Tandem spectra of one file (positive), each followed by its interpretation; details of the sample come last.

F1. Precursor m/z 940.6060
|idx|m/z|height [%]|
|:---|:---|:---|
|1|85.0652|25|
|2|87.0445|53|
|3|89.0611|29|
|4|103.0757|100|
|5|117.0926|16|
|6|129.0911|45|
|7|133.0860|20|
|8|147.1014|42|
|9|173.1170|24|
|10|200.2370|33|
Low-mass fragments fit 117.0926 C6H13O2+, 89.0611 C4H9O2+, 87.0445 C4H7O2+. Commonly read as 89.0611 (polyethylene glycol unit), though other structures fit. No confident formula. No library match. Observed at 260 s.

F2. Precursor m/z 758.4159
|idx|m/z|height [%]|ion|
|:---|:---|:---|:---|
|1|89.0601|26|C4H9O2+|
|2|111.0442|16|C6H7O2+|
|3|133.0858|14|C6H13O3+|
|4|155.0701|100||
|5|173.0807|43||
|6|217.1067|32|C10H17O5+|
|7|261.1328|17|C12H21O6+|
|8|389.1801|12|C18H29O9+|
|9|433.2062|11|C20H33O10+|
|10|477.2325|11|C22H37O11+|
Tentative composition C34H64NO17+. (p = 0.60). Observed at 260 s.

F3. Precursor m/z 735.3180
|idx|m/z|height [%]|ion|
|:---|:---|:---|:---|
|1|89.0601|3|C4H9O2+|
|2|103.0768|1|C5H11O2+|
|3|111.0456|1|C6H7O2+|
|4|133.0858|2|C6H13O3+|
|5|155.0700|4||
|6|173.0832|2||
|7|217.1103|1||
|8|219.0761|3||
|9|261.1331|2|C12H21O6+|
|10|735.3187|100|precursor|
C32H56KO16+; most likely C32H56O16 as [M+K]+. No structure assigned. Another ion of the same compound would help confirm this. (p = 0.78). Observed at 260 s.

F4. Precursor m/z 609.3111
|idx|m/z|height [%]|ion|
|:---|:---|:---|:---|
|1|89.0601|17|C4H9O2+|
|2|99.0444|28|C5H7O2+|
|3|103.0757|11|C5H11O2+|
|4|111.0443|19|C6H7O2+|
|5|133.0859|9|C6H13O3+|
|6|155.0701|100||
|7|173.0807|44||
|8|217.1068|30|C10H17O5+|
|9|261.1330|11|C12H21O6+|
|10|433.2062|15|C20H33O10+|
Tentative composition C28H49O14+. (p = 0.80). Observed at 261 s.

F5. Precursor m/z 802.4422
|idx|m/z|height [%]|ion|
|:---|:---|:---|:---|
|1|89.0601|28|C4H9O2+|
|2|111.0442|17|C6H7O2+|
|3|133.0858|14|C6H13O3+|
|4|137.0596|10|C8H9O2+|
|5|155.0701|100||
|6|156.0734|8||
|7|173.0807|39||
|8|217.1067|28|C10H17O5+|
|9|261.1328|15|C12H21O6+|
|10|389.1801|10|C18H29O9+|
Tentative composition C36H68NO18+. (p = 0.81). Observed at 263 s.

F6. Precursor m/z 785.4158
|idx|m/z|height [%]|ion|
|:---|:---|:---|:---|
|1|89.0601|30|C4H9O2+|
|2|111.0442|16|C6H7O2+|
|3|133.0858|16|C6H13O3+|
|4|155.0701|100||
|5|156.0734|8||
|6|173.0806|38||
|7|217.1067|29|C10H17O5+|
|8|261.1328|15|C12H21O6+|
|9|389.1801|11|C18H29O9+|
|10|433.2060|8|C20H33O10+|
Tentative composition C36H65O18+. Another ion of the same compound would help confirm this. (p = 0.77). Observed at 263 s.

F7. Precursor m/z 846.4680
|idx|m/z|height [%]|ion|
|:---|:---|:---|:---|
|1|89.0601|29|C4H9O2+|
|2|111.0442|17|C6H7O2+|
|3|133.0858|15|C6H13O3+|
|4|137.0595|9|C8H9O2+|
|5|155.0701|100||
|6|156.0734|9||
|7|173.0806|39||
|8|217.1067|27|C10H17O5+|
|9|261.1328|16|C12H21O6+|
|10|389.1800|9|C18H29O9+|
Tentative composition C38H72NO19+. (p = 0.53). Observed at 263 s.

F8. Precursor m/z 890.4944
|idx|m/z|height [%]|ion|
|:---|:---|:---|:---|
|1|89.0601|32|C4H9O2+|
|2|111.0442|16|C6H7O2+|
|3|133.0859|17|C6H13O3+|
|4|137.0596|10|C8H9O2+|
|5|155.0701|100||
|6|156.0734|9||
|7|173.0807|40||
|8|217.1068|29|C10H17O5+|
|9|261.1328|16|C12H21O6+|
|10|389.1801|10|C18H29O9+|
Tentative composition C40H76NO20+. (p = 0.85). Observed at 264 s.

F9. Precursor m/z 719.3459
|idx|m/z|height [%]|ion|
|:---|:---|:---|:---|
|1|89.0601|7|C4H9O2+|
|2|103.0757|6|C5H11O2+|
|3|155.0701|11||
|4|173.0811|4||
|5|187.0964|6||
|6|217.1070|5||
|7|251.0844|8||
|8|273.0641|6|C11H13O8+|
|9|361.1170|5||
|10|719.3453|100|precursor|
C32H56NaO16+; most likely C32H56O16 as [M+Na]+. No structure assigned. Another ion of the same compound would help confirm this. (p = 0.82). Observed at 265 s.

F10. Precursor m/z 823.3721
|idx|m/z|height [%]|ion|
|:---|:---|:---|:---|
|1|89.0603|5|C4H9O2+|
|2|103.0758|2|C5H11O2+|
|3|133.0858|2|C6H13O3+|
|4|155.0723|5||
|5|173.0809|3||
|6|217.1069|2|C10H17O5+|
|7|219.0760|6||
|8|261.1332|2|C12H21O6+|
|9|435.1789|2||
|10|823.3715|100|precursor|
Tentative composition C36H64KO18+. Another ion of the same compound would help confirm this. (p = 0.67). Observed at 265 s.

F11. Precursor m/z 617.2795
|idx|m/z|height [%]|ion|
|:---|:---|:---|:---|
|1|83.0497|12|C5H7O+|
|2|101.0600|9|C5H9O2+|
|3|111.0443|60|C6H7O2+|
|4|129.0546|23|C6H9O3+|
|5|155.0701|100||
|6|173.0807|50||
|7|217.1068|44||
|8|229.1068|15||
|9|433.2065|13||
|10|617.2785|66|precursor|
C27H46NaO14+; most likely C27H46O14 as [M+Na]+. No structure assigned. Another ion of the same compound would help confirm this. (p = 0.73). Observed at 266 s.

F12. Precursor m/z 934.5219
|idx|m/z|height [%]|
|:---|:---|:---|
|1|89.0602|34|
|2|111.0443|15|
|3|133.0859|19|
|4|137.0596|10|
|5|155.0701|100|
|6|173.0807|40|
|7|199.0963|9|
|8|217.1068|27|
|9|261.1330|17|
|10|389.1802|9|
Low-mass fragments fit 89.0602 C4H9O2+. Commonly read as 89.0602 (polyethylene glycol unit), though other structures fit. No confident formula. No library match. Observed at 266 s.

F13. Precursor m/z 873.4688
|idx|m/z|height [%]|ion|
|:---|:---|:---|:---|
|1|89.0602|35|C4H9O2+|
|2|111.0443|16|C6H7O2+|
|3|133.0859|18|C6H13O3+|
|4|137.0596|9|C8H9O2+|
|5|155.0701|100||
|6|173.0808|38||
|7|217.1068|28|C10H17O5+|
|8|261.1331|17|C12H21O6+|
|9|389.1801|11|C18H29O9+|
|10|433.2064|8||
Tentative composition C40H73O20+. Another ion of the same compound would help confirm this. (p = 0.56). Observed at 267 s.

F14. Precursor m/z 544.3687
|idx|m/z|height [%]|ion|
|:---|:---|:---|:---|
|1|87.0445|11|C4H7O2+|
|2|89.0602|79|C4H9O2+|
|3|103.0757|100|C5H11O2+|
|4|104.0790|6||
|5|133.0859|55|C6H13O3+|
|6|134.0892|4||
|7|147.1014|45|C7H15O3+|
|8|155.0700|11||
|9|173.0811|4||
|10|177.1120|14|C8H17O4+|
C25H54NO11+; most likely C25H50O11 as [M+NH4]+. No structure assigned. (p = 0.89). Observed at 268 s.

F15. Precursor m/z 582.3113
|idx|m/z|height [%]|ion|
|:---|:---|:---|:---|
|1|111.0443|15|C6H7O2+|
|2|155.0701|100||
|3|156.0735|10||
|4|173.0807|37||
|5|217.1068|30|C10H17O5+|
|6|261.1329|20|C12H21O6+|
|7|389.1802|14|C18H29O9+|
|8|433.2064|22|C20H33O10+|
|9|477.2324|36|C22H37O11+|
|10|478.2360|11||
Tentative composition C26H48NO13+. (p = 0.54). Observed at 269 s.

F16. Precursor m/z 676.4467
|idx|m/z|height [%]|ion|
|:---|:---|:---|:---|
|1|87.0445|14|C4H7O2+|
|2|89.0601|83|C4H9O2+|
|3|103.0757|100|C5H11O2+|
|4|133.0859|54|C6H13O3+|
|5|147.1014|46|C7H15O3+|
|6|149.0708|42||
|7|155.0700|10||
|8|177.1119|15|C8H17O4+|
|9|193.0968|13||
|10|217.1067|11|C10H17O5+|
C31H66NO14+; most likely C31H62O14 as [M+NH4]+. No structure assigned. (p = 0.74). Observed at 270 s.

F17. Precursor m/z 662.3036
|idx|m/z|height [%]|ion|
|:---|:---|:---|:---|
|1|111.0443|24|C6H7O2+|
|2|149.0708|57|C8H9N2O+|
|3|155.0701|100||
|4|173.0808|31||
|5|193.0970|48|C10H13N2O2+|
|6|217.1068|59||
|7|219.0762|79|C11H11N2O3+|
|8|259.1074|26|C14H15N2O3+|
|9|365.1701|58||
|10|645.2758|47|C31H41N4O11+|
Tentative composition C31H44N5O11+. (p = 0.63). Observed at 270 s.

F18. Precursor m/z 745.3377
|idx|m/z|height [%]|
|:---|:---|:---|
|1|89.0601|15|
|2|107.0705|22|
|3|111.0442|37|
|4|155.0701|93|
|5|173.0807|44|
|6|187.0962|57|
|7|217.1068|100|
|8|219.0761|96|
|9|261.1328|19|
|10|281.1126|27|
Low-mass fragments fit 107.0705 C4H11O3+, 89.0601 C4H9O2+. No confident formula. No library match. Observed at 270 s.

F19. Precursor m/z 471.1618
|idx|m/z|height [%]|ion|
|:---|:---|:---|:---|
|1|87.0445|5|C4H7O2+|
|2|89.0602|21|C4H9O2+|
|3|103.0757|13|C5H11O2+|
|4|111.0456|6|C6H7O2+|
|5|133.0876|12|C6H13O3+|
|6|155.0701|15||
|7|173.0832|6||
|8|217.1102|5||
|9|273.0640|6|C11H13O8+|
|10|471.1684|100|precursor|
Tentative composition C20H32KO10+. (p = 0.57). Observed at 270 s.
Structure candidates for C20H32O10 [M+K]+, most likely first: 0.49 1,4,7,14,17,20-hexaoxacyclohexacosane-8,13,21,26-tetrone, O=C1CCCCC(=O)OCCOCCOC(=O)CCCCC(=O)OCCOCCO1; 0.51 none of these

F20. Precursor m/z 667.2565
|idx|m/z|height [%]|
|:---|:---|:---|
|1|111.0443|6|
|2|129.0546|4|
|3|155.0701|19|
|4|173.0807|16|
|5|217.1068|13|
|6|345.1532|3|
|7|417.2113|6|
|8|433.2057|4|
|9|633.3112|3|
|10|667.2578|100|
Tentative formulas, best first: C32H43O15+, score 0.16. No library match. Observed at 270 s.

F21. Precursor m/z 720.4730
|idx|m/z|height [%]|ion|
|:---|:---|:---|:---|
|1|87.0445|16|C4H7O2+|
|2|89.0602|81|C4H9O2+|
|3|90.0634|3||
|4|103.0757|100|C5H11O2+|
|5|104.0790|5||
|6|117.0911|3||
|7|133.0859|54|C6H13O3+|
|8|134.0891|3||
|9|147.1014|44|C7H15O3+|
|10|177.1120|15|C8H17O4+|
C33H70NO15+; most likely C33H66O15 as [M+NH4]+. No structure assigned. (p = 0.87). Observed at 271 s.

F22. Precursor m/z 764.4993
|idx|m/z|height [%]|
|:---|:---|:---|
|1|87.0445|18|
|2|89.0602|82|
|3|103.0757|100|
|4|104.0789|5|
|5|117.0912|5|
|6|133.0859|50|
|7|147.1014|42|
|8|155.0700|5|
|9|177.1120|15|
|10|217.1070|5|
Low-mass fragments fit 89.0602 C4H9O2+, 87.0445 C4H7O2+. Commonly read as 89.0602 (polyethylene glycol unit), though other structures fit. No confident formula. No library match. Observed at 272 s.

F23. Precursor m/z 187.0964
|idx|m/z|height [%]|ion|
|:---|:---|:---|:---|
|1|83.0497|14|C5H7O+|
|2|99.0808|8|C6H11O+|
|3|101.0600|8|C5H9O2+|
|4|111.0443|32|C6H7O2+|
|5|115.0755|9|C6H11O2+|
|6|127.0754|8|C7H11O2+|
|7|129.0546|16|C6H9O3+|
|8|155.0701|100||
|9|156.0734|11||
|10|187.0963|69|precursor|
C9H15O4+; most likely C9H14O4 as [M+H]+. No structure assigned. (p = 0.75). Observed at 273 s.

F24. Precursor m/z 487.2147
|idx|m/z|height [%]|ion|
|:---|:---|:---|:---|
|1|87.0454|2|C4H7O2+|
|2|89.0602|3|C4H9O2+|
|3|103.0757|11|C5H11O2+|
|4|104.0802|1||
|5|111.0442|1|C6H7O2+|
|6|133.0876|2|C6H13O3+|
|7|147.1015|3|C7H15O3+|
|8|155.0701|2||
|9|187.0965|1||
|10|487.2144|100|precursor|
C21H36NaO11+; most likely C21H36O11 as [M+Na]+. No structure assigned. Another ion of the same compound would help confirm this. (p = 0.80). Observed at 273 s.

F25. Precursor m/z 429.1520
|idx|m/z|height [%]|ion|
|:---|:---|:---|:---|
|1|89.0612|51|C4H9O2+|
|2|103.0757|51|C5H11O2+|
|3|133.0859|28|C6H13O3+|
|4|147.1015|14|C7H15O3+|
|5|155.0701|18||
|6|214.0853|9||
|7|236.0815|97||
|8|273.0642|8||
|9|289.0364|9||
|10|429.1517|100|precursor|
C18H30KO9+; most likely C18H30O9 as [M+K]+. No structure assigned. Another ion of the same compound would help confirm this. (p = 0.88). Observed at 275 s.

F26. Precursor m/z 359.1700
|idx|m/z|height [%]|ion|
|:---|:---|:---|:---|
|1|83.0496|23|C5H7O+|
|2|111.0442|79|C6H7O2+|
|3|115.0755|60|C6H11O2+|
|4|129.0546|52|C6H9O3+|
|5|143.0701|23|C7H11O3+|
|6|155.0701|93||
|7|161.0806|25|C7H13O4+|
|8|187.0962|100|C9H15O4+|
|9|188.0995|13||
|10|217.1067|24|C10H17O5+|
Tentative composition C17H27O8+. (p = 0.86). Observed at 276 s.

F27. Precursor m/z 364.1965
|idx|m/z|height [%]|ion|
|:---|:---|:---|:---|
|1|111.0443|5|C6H7O2+|
|2|115.0755|2||
|3|129.0547|2||
|4|155.0701|19||
|5|156.0735|2||
|6|187.0963|100|C9H15O4+|
|7|188.0997|12||
C16H30NO8+; most likely C16H26O8 as [M+NH4]+. No structure assigned. (p = 0.90). Observed at 276 s.
Structure candidates for C16H26O8 [M+NH4]+, most likely first: 0.13 COC(=O)CCCCC(=O)OCCOC(=O)CCCCC(=O)OC (in silico); 0.05 COC(=O)CCCCC(=O)COCOC(=O)CCCCC(=O)OC; 0.82 none of these

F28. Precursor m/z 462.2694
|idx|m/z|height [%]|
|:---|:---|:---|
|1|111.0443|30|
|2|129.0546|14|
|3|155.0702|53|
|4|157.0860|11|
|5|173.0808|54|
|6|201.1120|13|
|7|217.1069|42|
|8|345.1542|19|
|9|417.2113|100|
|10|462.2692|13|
Precursor loses C2H7N to 417.2113. Tentative formulas, best first: C22H40NO9+, score 0.43. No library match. Observed at 277 s.

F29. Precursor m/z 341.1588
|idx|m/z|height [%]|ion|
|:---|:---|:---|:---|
|1|89.0602|25|C4H9O2+|
|2|103.0757|27|C5H11O2+|
|3|111.0443|26|C6H7O2+|
|4|129.0547|15|C6H9O3+|
|5|155.0701|89||
|6|163.0276|23||
|7|187.0963|100|C9H15O4+|
|8|219.0764|17||
|9|240.2318|51||
|10|243.0705|15||
Tentative composition C17H25O7+. Another ion of the same compound would help confirm this. (p = 0.77). Observed at 278 s.

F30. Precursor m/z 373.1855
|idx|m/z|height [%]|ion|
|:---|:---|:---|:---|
|1|83.0497|7|C5H7O+|
|2|101.0600|10|C5H9O2+|
|3|111.0443|27|C6H7O2+|
|4|129.0546|15|C6H9O3+|
|5|147.0650|6|C6H11O4+|
|6|155.0701|48||
|7|173.0807|100||
|8|174.0840|10||
|9|227.1275|6|C12H19O4+|
|10|373.1852|28|precursor|
C18H29O8+; most likely C18H28O8 as [M+H]+. No structure assigned. (p = 0.87). Observed at 279 s.
Structure candidates for C18H28O8 [M+H]+, most likely first: 0.12 O=C1CCCCC(=O)OCCOC(=O)CCCCC(=O)OCCCCO1 (in silico); 0.03 O=C1CCCCC(=O)OCCCCOC(=O)CCC(=O)OCCCCO1 (in silico); 0.85 none of these

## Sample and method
Species: Homo sapiens
Acquired on: Q Exactive
Preparation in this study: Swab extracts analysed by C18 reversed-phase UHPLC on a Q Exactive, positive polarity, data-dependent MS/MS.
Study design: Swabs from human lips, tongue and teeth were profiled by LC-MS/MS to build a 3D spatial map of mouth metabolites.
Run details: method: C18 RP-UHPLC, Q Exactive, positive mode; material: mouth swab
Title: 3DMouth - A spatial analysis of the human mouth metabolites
Keywords: Human, Swab, Mouth, Teeth
